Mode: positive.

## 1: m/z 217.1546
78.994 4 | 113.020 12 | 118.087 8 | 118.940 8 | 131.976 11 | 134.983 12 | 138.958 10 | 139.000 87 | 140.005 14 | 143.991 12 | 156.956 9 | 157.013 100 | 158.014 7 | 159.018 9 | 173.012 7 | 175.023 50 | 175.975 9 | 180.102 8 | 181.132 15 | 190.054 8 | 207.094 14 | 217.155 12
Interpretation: Neutral losses: 2 H2O to 181.132. Eluted at 62 s.

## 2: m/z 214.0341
107.085 3 | 139.002 100 | 140.008 14 | 149.931 5 | 168.029 80 | 169.033 8 | 169.092 3 | 177.131 3 | 186.050 3 | 196.024 23 "C8H6NO5+" | 197.027 6 | 214.036 22 "C8H8NO6+ precursor"
Interpretation: Likely formula C8H7NO6 ([M+H]+, ion C8H8NO6+). A better scan would help confirm this. Estimated probability 0.78. Eluted at 85 s.
Possible structures for C8H7NO6 [M+H]+ (probability): 5-((carboxymethyl)-carbamoyl)furan-2-carboxylic acid, O=C(O)CNC(=O)c1ccc(C(=O)O)o1 0.26 | O=C(O)CNC(=O)c1ccoc1C(=O)O (in silico) 0.07 | not listed 0.67

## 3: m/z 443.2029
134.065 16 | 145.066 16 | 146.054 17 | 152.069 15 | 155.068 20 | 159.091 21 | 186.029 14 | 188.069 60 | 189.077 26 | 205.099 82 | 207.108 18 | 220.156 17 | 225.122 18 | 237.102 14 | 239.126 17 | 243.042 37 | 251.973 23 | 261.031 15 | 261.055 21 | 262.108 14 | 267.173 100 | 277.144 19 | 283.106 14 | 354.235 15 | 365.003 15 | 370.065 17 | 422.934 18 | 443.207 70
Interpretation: Small ions: 159.091 C10H11N2+. Often a marker: 159.091 (tryptophan immonium); isomers are possible. Tentative formulas, best first: C21H27N6O5+ 0.08. Eluted at 96 s.

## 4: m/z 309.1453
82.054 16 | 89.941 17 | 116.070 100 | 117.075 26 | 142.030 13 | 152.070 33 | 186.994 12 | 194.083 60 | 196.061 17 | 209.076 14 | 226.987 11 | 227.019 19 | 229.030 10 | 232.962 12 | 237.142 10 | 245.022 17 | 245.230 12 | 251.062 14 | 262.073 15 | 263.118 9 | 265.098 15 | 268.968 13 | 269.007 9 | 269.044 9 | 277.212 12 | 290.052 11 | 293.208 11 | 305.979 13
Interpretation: Tentative composition C15H21N2O5+. A better scan would help confirm this. Eluted at 105 s.

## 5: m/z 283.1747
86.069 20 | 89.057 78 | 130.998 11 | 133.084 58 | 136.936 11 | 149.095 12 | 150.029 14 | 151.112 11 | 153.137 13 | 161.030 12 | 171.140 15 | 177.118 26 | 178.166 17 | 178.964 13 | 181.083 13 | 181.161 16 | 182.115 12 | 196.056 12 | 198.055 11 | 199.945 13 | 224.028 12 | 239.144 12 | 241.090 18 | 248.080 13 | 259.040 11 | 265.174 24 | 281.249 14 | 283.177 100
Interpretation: Small ions: 153.137 C9H17N2+. Eluted at 110 s.

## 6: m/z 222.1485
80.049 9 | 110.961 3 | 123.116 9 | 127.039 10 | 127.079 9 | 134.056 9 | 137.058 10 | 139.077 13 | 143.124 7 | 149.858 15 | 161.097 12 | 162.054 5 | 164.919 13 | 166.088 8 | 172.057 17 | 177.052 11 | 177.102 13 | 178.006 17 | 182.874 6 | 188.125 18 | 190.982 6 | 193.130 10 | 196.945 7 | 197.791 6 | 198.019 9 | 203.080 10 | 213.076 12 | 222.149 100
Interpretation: Tentative composition C13H20NO2+. Eluted at 110 s.

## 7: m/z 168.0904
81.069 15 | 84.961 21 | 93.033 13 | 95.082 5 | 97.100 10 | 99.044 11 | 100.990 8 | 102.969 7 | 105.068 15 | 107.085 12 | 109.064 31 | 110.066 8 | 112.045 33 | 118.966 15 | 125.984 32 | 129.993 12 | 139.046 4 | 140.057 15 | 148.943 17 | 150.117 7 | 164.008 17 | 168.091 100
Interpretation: Small ions: 109.064 C7H9O+, 107.085 C8H11+, 99.044 C5H7O2+, 93.033 C6H5O+. Eluted at 119 s.

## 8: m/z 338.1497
84.080 2 "C5H10N+" | 95.086 2 | 119.034 2 | 123.116 2 "C9H15+" | 128.986 2 | 156.887 2 | 159.042 1 | 161.180 1 | 162.060 1 | 167.041 2 | 169.887 2 | 170.934 2 | 219.096 3 | 221.106 7 "C15H13N2+" | 233.132 1 "C18H17+" | 239.078 2 | 264.087 1 | 265.097 26 "C16H13N2O2+" | 266.103 23 "C16H14N2O2+•" | 266.147 2 | 267.110 6 | 268.080 2 | 293.090 13 "C17H13N2O3+" | 294.095 5 | 295.101 4 | 324.657 2 | 331.109 2 | 338.148 100 "C19H20N3O3+ precursor"
Interpretation: [M+H]+ of C19H19N3O3; a weak lead is Zolpidem carboxylic acid, Cc1ccc2nc(-c3ccc(C(=O)O)cc3)c(CC(=O)N(C)C)n2c1 or something close to it. A better scan would help confirm this. Estimated probability 0.66. Eluted at 132 s.
Possible structures for C19H19N3O3 [M+H]+ (probability): Zolpidem carboxylic acid, Cc1ccc2nc(-c3ccc(C(=O)O)cc3)c(CC(=O)N(C)C)n2c1 0.19 | Cc1ccc(-c2nc3ccc(C(=O)O)cn3c2CC(=O)N(C)C)cc1 0.04 | not listed 0.77

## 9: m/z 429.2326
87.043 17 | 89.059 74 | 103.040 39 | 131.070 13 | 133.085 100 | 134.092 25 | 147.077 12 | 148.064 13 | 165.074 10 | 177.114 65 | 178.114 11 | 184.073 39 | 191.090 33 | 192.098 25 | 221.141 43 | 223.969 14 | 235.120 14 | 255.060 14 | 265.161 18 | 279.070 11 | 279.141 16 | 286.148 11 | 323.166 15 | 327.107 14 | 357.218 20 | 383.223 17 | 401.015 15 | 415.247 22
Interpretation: Small ions: 133.085 C6H13O3+, 131.070 C6H11O3+. Often a marker: 133.085 (polyethylene glycol unit); isomers are possible. Eluted at 137 s.

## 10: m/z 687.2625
159.030 6 | 210.135 7 | 239.177 8 | 279.105 5 "C10H16N4NaO4+" | 279.148 5 "C18H19N2O+" | 301.112 8 | 313.038 6 | 314.227 5 | 315.092 6 "C11H15N4O7+" | 323.095 29 | 324.104 7 "C13H19NNaO7+" | 340.986 5 | 355.065 10 | 355.125 100 "C17H20N2NaO5+" | 356.131 19 | 357.168 6 | 358.094 7 "C22H13N3NaO+" | 372.253 5 | 393.189 7 | 423.134 6 | 435.202 5 | 463.357 5 | 505.009 5 | 537.183 8 | 562.327 7 | 563.029 6 | 653.074 6 | 655.164 5
Interpretation: Tentative composition C34H40N4NaO10+. This ion alone may not settle the call. Estimated probability 0.71. Eluted at 206 s.

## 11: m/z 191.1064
91.052 3 | 103.915 3 | 105.071 6 | 107.048 27 "C7H7O+" | 115.055 12 | 117.069 61 "C9H9+" | 118.075 13 | 119.085 6 "C9H11+" | 128.984 3 | 130.076 6 | 135.041 3 | 143.084 5 "C11H11+" | 145.101 98 "C11H13+" | 146.042 3 | 146.106 13 | 150.014 3 | 163.075 68 "C10H11O2+" | 164.081 12 | 191.107 100 "C12H15O2+ precursor"
Interpretation: Likely formula C12H14O2 ([M+H]+, ion C12H15O2+). A better scan would help confirm this. Estimated probability 0.76. Eluted at 219 s.

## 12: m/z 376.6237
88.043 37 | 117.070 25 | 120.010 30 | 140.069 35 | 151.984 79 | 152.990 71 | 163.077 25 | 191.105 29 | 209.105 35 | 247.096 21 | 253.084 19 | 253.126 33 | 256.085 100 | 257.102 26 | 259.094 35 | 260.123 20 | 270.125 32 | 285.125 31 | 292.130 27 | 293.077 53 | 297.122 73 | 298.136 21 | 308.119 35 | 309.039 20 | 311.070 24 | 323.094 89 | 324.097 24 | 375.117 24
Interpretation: Small ions: 117.070 C9H9+. Eluted at 219 s.

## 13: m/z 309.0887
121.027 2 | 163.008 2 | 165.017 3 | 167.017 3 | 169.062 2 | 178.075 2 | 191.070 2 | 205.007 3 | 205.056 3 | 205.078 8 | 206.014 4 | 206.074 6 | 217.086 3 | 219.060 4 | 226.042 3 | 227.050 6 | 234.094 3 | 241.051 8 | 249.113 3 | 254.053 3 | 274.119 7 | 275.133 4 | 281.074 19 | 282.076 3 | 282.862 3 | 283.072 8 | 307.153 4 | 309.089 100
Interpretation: Tentative composition C17H14ClN4+. A better scan would help confirm this. Eluted at 269 s.

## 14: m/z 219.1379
91.053 5 "C7H7+" | 92.059 3 | 106.993 4 | 115.053 3 | 117.065 20 | 118.075 5 | 119.080 4 | 121.064 23 "C8H9O+" | 131.085 6 "C10H11+" | 144.097 3 | 156.018 5 | 159.117 100 "C12H15+" | 159.968 4 | 160.118 15 | 166.979 3 | 177.058 5 | 177.092 42 | 178.095 12 | 178.956 3 | 201.145 5 | 219.138 43 "C14H19O2+ precursor"
Interpretation: Tentative composition C14H19O2+. This spectrum alone may not be enough to confirm it. Estimated probability 0.68. Eluted at 276 s.

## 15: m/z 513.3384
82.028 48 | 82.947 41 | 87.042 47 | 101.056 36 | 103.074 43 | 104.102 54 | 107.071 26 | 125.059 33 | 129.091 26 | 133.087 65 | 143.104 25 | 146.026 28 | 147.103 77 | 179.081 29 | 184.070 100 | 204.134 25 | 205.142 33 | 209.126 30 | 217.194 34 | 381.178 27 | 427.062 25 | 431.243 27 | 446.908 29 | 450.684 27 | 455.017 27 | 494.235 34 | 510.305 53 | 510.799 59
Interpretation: Small ions: 129.091 C7H13O2+, 125.059 C7H9O2+. Eluted at 334 s.

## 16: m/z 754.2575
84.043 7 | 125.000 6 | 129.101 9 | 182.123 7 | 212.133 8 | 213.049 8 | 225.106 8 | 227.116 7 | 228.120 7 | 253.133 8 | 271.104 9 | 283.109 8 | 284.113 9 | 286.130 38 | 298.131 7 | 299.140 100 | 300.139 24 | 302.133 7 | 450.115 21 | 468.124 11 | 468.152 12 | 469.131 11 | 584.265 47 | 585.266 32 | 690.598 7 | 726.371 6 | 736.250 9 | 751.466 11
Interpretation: Small ions: 84.043 C4H6NO+. Eluted at 367 s.

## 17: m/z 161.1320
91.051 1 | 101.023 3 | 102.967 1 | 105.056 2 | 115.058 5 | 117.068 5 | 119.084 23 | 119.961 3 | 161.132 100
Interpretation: Composition C12H17+; not identified further. A better scan would help confirm this. Eluted at 374 s.

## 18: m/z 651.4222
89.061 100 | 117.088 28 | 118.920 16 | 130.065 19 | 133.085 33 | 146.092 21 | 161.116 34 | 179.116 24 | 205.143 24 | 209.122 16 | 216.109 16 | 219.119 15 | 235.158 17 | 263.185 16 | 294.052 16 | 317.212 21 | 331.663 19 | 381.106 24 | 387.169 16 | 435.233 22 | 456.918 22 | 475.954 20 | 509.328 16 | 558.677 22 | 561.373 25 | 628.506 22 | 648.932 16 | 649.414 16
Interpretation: Small ions: 161.116 C8H17O3+, 133.085 C6H13O3+. Often a marker: 133.085 (polyethylene glycol unit); isomers are possible. Eluted at 409 s.

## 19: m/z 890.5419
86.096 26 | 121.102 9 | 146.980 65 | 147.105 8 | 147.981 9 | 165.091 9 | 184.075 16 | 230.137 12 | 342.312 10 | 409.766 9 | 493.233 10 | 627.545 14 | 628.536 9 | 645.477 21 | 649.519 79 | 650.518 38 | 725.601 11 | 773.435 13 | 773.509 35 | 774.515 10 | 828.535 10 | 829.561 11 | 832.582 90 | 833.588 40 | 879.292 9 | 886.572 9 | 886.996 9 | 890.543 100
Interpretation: Small ions: 86.096 C5H12N+. Eluted at 859 s.

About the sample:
Organism: Homo sapiens
MS platform: maXis 4G
Preparation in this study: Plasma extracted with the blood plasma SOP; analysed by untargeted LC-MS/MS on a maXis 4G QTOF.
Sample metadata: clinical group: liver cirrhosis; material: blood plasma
Title: Nobel twin study blood plasma
Keywords: blood, serum, twins, NAFLD, Cirrhosis
